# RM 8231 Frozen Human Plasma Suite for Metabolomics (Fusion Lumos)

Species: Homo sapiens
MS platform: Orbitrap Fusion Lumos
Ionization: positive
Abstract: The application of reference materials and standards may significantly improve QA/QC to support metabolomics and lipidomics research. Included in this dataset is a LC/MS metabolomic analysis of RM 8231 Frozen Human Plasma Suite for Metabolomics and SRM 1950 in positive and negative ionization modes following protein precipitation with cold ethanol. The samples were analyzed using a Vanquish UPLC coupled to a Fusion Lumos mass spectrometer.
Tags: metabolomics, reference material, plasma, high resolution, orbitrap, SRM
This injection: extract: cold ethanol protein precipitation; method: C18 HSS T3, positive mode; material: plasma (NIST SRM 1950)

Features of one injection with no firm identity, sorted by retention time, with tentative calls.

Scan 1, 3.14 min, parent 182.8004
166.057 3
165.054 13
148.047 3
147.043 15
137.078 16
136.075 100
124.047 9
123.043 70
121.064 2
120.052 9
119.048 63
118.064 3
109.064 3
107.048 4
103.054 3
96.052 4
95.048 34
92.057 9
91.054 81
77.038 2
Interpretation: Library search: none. Formula: undetermined.

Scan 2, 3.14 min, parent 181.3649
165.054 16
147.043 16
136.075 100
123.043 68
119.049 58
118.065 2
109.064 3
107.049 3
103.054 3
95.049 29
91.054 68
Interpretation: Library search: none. Formula: undetermined.

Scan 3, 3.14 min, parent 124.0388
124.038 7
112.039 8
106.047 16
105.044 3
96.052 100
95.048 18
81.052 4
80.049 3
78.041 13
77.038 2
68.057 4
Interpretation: Composition C6H6NO2+; not identified further. A better scan would help confirm this. Some main peaks are unassigned, so the spectrum may be mixed.

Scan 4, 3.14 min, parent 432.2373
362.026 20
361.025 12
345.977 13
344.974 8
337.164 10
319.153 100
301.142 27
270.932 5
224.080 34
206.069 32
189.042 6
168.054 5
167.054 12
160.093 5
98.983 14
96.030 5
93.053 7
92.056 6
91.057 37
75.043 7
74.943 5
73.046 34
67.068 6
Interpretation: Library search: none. Formula: undetermined. Fragments with one fitting formula: 168.054 C10H6N3+, 93.053 C3H9O3+, 75.043 C3H7O2+.

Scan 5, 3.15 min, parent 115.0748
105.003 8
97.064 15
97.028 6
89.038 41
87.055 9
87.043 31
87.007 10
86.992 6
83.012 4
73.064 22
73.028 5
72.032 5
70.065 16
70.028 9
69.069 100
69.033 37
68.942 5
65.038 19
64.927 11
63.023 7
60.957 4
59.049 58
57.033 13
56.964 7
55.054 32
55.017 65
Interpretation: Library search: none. Formula: undetermined. Precursor loses C2H4 to 87.043, CH2O2 to 69.069, C2H6O to 69.033, C2H4O2 to 55.054. Fragments with one fitting formula: 97.064 C6H9O+, 87.055 C3H7N2O+, 87.043 C4H7O2+, 73.064 C4H9O+, 73.028 C3H5O2+, 70.065 C4H8N+, 70.028 C3H4NO+, 69.069 C5H9+, 69.033 C4H5O+, 59.049 C3H7O+, 57.033 C3H5O+, 55.054 C4H7+, 55.017 C3H3O+. Commonly read as 70.065 (proline immonium), though other structures fit.

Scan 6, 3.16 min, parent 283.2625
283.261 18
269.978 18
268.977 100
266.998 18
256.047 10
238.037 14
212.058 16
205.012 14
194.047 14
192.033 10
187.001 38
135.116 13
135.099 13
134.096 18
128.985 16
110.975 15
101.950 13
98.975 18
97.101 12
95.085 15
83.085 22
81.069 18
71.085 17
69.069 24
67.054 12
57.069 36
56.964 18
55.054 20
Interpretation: Composition C18H35O2+; not identified further. A better scan would help confirm this. Some main peaks are unassigned, so the spectrum may be mixed.

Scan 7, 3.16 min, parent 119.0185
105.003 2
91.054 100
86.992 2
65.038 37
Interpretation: Probably not a sample metabolite as such: magnesium adduct ion, MgC2H7O4+. A better scan would help confirm this. Confidence 0.85.

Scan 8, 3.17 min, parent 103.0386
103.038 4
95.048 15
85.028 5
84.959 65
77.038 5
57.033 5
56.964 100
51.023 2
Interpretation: Best ion formula, uncertain: C4H7O3+. The call may need more than this one scan. Some main peaks are unassigned, so the spectrum may be mixed.
